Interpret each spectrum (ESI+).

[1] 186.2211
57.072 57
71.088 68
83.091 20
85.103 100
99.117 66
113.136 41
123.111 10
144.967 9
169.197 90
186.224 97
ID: Fragments with one fitting formula: 99.117 C7H15+. tR 14.9 min.

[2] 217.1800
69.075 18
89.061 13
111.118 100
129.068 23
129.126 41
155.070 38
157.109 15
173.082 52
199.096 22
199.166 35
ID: Tentative composition C12H25O3+. This ion alone may not settle the call. tR 14.5 min.

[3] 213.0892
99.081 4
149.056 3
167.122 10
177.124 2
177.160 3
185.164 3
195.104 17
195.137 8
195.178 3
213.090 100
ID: Ion formula C12H14NaO2+; adduct and structure open. This ion alone may not settle the call. tR 14.6 min.

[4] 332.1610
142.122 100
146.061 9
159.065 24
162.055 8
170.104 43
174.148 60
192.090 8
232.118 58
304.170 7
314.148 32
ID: Likely formula C17H21N3O4 ([M+H]+, ion C17H22N3O4+). This scan alone may not settle the call. tR 14.7 min.
Fragment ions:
  142.122: C8H16NO+
  146.061: C9H8NO+
  159.065: C7H11O4+
  162.055: C9H8NO2+
  314.148: C17H20N3O3+

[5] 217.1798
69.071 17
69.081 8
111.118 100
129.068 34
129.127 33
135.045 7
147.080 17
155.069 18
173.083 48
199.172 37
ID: Likely formula C12H24O3 ([M+H]+, ion C12H25O3+). tR 14.2 min.

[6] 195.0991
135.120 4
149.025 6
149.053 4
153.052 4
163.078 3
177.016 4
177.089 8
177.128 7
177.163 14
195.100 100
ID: Ion formula C9H16NaO3+; adduct and structure open. This ion alone may not settle the call. tR 14.5 min.

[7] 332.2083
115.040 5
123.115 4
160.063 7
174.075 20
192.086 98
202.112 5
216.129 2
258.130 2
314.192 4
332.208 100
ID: Formula candidates: C16H30NO6+ 0.25. tR 14.2 min.

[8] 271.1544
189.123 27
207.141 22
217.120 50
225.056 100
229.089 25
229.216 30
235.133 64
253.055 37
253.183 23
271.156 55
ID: Tentative composition C14H23O5+. tR 15.3 min.

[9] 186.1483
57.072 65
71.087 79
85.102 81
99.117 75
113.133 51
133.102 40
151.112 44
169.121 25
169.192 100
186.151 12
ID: Ion formula C10H20NO2+; adduct and structure open. tR 15.2 min.
Fragment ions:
  71.087: C5H11+
  85.102: C6H13+
  99.117: C7H15+
  113.133: C8H17+
  133.102: C10H13+
  151.112: C10H15O+
  169.121: C10H17O2+
  186.151: precursor

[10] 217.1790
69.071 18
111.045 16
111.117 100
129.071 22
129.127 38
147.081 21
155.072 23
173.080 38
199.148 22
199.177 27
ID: Likely formula C12H24O3 ([M+H]+, ion C12H25O3+). tR 15.4 min.

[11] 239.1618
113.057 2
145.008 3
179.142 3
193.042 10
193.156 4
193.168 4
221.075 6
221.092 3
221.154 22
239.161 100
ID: Precursor loses CH2O2 to 193.156, C2H4O2 to 179.142. tR 15.0 min.

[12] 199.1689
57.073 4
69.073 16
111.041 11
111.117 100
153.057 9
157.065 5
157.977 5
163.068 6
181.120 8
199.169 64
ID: Likely formula C12H22O2 ([M+H]+, ion C12H23O2+). This scan alone may not settle the call. tR 14.2 min.
Fragment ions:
  111.117: C8H15+
  199.169: precursor
Structure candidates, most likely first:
  1-Octen-3-yl butyrate, C=CC(CCCCC)OC(=O)CCC as [M+H]+ 0.11
  CC(C)C(=O)OCC(C)(C)C(O)C(C)C as [M+H-H2O]+ 0.03
  something else 0.86

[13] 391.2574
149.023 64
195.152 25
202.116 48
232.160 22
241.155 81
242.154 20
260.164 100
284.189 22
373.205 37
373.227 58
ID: No annotation. tR 15.1 min.

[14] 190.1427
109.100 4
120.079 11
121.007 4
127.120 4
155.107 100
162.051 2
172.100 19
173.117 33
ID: Likely formula C9H16O3 ([M+NH4]+, ion C9H20NO3+). tR 14.6 min.
Fragment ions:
  155.107: C9H15O2+
  173.117: C9H17O3+
Structure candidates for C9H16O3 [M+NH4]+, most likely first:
  8-oxo-nonanoic acid, CC(=O)CCCCCCC(=O)O 0.14
  FA 9:1+1O, O=CCCCCCCCC(=O)O 0.04
  something else 0.82

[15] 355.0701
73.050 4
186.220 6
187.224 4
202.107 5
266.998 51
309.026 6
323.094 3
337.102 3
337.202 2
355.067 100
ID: Likely siloxane background ion. This scan alone may not settle the call. tR 15.2 min.

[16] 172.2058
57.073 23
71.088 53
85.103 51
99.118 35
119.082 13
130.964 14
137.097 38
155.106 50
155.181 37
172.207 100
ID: Ion formula C11H26N+; adduct and structure open. tR 14.3 min.

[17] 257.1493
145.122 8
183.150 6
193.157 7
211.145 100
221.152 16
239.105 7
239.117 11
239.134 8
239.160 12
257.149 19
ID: Likely formula C12H20N2O4 ([M+H]+, ion C12H21N2O4+). Likely class: Carboxylic acids and derivatives. tR 15.4 min.
Fragment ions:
  145.122: C8H17O2+
  183.150: C10H19N2O+
  211.145: C11H19N2O2+
  257.149: precursor
Structure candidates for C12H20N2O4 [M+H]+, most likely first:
  2-amino-3-(4-hexyl-3-oxo-1,2-oxazol-5-yl)propanoic acid, CCCCCCc1c(CC(N)C(=O)O)o[nH]c1=O 0.38
  something else 0.62

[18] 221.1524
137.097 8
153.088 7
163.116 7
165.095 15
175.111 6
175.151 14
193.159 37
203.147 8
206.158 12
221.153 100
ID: Ion formula C14H21O2+; adduct and structure open. This scan alone may not settle the call. tR 15.0 min.

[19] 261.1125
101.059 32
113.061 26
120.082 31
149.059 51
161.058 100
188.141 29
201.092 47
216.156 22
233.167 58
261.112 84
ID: Precursor loses C2H4O2 to 201.092. Fragments with one fitting formula: 113.061 C6H9O2+. tR 15.3 min.

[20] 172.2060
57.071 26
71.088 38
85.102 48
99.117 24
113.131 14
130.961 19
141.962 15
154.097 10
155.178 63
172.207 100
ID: Ion formula C11H26N+; adduct and structure open. tR 14.7 min.

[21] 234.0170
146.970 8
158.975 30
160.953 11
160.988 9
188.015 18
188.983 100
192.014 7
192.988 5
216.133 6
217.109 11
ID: Likely inorganic or metal-containing ion. tR 15.2 min.

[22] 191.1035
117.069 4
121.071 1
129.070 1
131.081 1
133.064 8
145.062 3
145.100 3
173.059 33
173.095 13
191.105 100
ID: Ion formula C10H16NaO2+; adduct and structure open. This ion alone may not settle the call. tR 15.2 min.

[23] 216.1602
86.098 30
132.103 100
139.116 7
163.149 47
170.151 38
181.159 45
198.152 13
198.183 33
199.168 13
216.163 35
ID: Likely formula C11H21NO3 ([M+H]+, ion C11H22NO3+). tR 15.5 min.

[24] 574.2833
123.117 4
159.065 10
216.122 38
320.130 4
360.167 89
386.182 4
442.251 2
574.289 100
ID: Tentative composition C27H44NO12+. This scan alone may not settle the call. tR 15.0 min.
Fragment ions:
  123.117: C9H15+
  159.065: C7H11O4+
  216.122: C10H18NO4+
  360.167: C16H26NO8+
  386.182: C18H28NO8+
  574.289: precursor

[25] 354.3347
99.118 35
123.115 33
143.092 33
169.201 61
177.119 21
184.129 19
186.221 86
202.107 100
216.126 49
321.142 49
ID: Tentative composition C22H44NO2+. This scan alone may not settle the call. Much of the strong signal is not assigned to this ion. tR 15.2 min.

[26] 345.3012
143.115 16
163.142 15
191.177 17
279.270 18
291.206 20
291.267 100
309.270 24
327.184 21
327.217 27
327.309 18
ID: Formula candidates: C20H41O4+ 0.16. tR 15.7 min.

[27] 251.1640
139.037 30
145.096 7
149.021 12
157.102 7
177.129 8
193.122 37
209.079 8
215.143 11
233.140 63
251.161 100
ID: Precursor loses 2 H2O to 215.143. tR 14.6 min.

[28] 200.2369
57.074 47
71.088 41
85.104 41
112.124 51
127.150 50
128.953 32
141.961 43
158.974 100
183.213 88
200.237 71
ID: Ion formula C13H30N+; adduct and structure open. tR 15.8 min.

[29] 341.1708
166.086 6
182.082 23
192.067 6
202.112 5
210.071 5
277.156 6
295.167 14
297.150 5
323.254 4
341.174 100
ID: Ion formula C16H25N2O6+; adduct and structure open. Likely class: Carboxylic acids and derivatives. This scan alone may not settle the call. tR 14.6 min.
Fragment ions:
  166.086: C9H12NO2+
  182.082: C9H12NO3+
  192.067: C10H10NO3+
  277.156: C15H21N2O3+
  295.167: C15H23N2O4+
  341.174: precursor

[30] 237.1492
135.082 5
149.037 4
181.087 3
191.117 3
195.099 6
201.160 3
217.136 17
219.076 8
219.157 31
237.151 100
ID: Tentative composition C14H21O3+. May be an in-source fragment. tR 15.5 min.

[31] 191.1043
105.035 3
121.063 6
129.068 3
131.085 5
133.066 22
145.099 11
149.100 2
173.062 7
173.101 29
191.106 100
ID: Ion formula C10H16NaO2+; adduct and structure open. This ion alone may not settle the call. tR 15.0 min.

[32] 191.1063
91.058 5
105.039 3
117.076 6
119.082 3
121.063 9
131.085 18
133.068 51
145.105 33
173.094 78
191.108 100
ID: Tentative composition C12H15O2+. This ion alone may not settle the call. tR 14.5 min.

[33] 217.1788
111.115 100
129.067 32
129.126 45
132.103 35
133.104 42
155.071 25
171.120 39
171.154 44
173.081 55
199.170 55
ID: Likely formula C12H24O3 ([M+H]+, ion C12H25O3+). tR 15.1 min.

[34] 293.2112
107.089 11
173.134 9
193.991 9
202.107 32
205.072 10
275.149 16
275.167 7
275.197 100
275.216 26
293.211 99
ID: Likely formula C18H28O3 ([M+H]+, ion C18H29O3+). tR 15.2 min.

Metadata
Source: Aspergillus sydowii
Instrument: TripleTOF 5600
Study design: Aspergillus sydowii was grown at optimal (1 M) and saturated (5.13 M) NaCl to study the metabolome under hypersaline stress. Culture supernatants were compared with their matching salt media controls without the fungus.
Strain: EXF-12860
Treatment: 1 M NaCl (optimal)
Method: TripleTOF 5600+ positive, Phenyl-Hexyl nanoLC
Material: culture supernatant
Time: 4 days
Dataset: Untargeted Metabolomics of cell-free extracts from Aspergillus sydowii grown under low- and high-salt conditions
Tags: untargeted metabolomics, exometabolome, aspergillus
